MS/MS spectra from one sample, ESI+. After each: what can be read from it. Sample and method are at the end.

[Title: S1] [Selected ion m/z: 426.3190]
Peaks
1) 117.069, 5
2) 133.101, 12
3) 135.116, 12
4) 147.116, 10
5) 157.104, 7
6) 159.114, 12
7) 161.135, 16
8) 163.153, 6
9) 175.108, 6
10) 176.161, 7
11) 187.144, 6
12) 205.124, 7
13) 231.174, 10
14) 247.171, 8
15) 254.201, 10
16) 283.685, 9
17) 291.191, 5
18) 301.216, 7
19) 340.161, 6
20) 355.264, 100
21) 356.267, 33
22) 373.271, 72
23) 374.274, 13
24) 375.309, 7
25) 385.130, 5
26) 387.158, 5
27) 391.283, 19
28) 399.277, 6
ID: The ion is C24H44NO5+. A better scan would help confirm this. Retention time: 5.6 min.

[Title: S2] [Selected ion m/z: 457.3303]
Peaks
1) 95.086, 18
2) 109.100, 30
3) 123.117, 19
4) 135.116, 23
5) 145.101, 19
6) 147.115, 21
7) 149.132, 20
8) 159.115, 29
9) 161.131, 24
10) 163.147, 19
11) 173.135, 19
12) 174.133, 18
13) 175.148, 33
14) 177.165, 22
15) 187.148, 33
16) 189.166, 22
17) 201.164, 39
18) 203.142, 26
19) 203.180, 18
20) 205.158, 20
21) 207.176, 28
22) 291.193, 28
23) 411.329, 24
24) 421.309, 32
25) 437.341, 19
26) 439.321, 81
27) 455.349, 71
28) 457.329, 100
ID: Tentative composition C29H45O4+. Retention time: 5.7 min.

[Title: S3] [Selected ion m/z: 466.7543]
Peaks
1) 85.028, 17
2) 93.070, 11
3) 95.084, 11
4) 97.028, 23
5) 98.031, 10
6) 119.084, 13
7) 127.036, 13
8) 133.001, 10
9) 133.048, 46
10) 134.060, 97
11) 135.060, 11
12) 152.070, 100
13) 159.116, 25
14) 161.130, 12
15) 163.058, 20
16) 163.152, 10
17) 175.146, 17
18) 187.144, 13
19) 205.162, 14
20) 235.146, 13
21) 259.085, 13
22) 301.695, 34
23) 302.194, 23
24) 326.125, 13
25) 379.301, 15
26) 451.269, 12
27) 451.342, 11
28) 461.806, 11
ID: Fragments with one fitting formula: 159.116 C12H15+, 152.070 C8H10NO2+, 97.028 C5H5O2+, 93.070 C7H9+, 85.028 C4H5O2+. Retention time: 5.8 min.

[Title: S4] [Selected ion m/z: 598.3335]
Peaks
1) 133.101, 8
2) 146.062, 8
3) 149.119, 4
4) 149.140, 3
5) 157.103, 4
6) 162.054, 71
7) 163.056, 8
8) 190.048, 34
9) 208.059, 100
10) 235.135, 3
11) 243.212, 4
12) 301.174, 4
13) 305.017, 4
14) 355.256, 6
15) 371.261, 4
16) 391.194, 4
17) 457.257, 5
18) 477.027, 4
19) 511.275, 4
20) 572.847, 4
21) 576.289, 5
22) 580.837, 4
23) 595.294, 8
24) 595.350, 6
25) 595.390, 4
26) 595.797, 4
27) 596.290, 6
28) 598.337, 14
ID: Fragments with one fitting formula: 133.101 C10H13+. Retention time: 6.0 min.

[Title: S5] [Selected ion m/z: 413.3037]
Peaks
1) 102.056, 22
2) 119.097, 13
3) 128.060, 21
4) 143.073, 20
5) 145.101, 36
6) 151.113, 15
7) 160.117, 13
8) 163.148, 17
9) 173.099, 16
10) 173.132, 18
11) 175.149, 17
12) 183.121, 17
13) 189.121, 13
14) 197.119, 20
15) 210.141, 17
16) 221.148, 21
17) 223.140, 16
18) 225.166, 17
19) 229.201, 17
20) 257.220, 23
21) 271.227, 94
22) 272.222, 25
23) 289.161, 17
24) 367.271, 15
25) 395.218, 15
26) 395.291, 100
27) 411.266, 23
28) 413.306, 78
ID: Fragments with one fitting formula: 173.132 C13H17+, 163.148 C12H19+. Retention time: 6.0 min.

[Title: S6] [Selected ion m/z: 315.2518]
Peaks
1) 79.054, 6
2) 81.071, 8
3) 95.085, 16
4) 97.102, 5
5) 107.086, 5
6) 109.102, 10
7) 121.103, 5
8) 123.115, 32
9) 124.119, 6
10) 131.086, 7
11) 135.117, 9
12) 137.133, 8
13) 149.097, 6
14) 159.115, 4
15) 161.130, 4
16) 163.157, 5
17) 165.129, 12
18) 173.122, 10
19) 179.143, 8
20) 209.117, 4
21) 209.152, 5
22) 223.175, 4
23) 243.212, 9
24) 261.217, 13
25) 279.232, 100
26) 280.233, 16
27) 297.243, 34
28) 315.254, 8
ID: The ion is C18H35O4+. This ion alone may not settle the call. Retention time: 6.1 min.

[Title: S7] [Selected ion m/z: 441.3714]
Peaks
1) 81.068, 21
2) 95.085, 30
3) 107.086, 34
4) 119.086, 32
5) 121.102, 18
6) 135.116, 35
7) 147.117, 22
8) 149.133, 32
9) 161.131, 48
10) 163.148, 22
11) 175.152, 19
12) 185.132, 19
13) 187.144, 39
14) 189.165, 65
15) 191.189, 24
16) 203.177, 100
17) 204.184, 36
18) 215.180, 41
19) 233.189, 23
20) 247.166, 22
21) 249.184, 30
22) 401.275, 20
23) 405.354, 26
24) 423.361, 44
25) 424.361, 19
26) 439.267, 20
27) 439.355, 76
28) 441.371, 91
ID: The ion is C30H49O2+. Retention time: 6.1 min.

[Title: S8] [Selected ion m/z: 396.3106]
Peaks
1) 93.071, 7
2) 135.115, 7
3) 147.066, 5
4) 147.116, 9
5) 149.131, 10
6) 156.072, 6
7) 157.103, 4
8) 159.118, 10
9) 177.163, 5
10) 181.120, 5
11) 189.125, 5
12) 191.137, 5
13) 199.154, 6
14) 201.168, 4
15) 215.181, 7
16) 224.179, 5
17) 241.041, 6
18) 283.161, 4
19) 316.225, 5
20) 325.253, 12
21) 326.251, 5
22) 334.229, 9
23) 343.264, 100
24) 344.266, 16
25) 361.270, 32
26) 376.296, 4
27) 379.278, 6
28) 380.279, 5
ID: The ion is C23H42NO4+. Retention time: 6.2 min.

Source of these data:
Species: Mus musculus
Instrument: maXis
Health: autism spectrum disorder model
Data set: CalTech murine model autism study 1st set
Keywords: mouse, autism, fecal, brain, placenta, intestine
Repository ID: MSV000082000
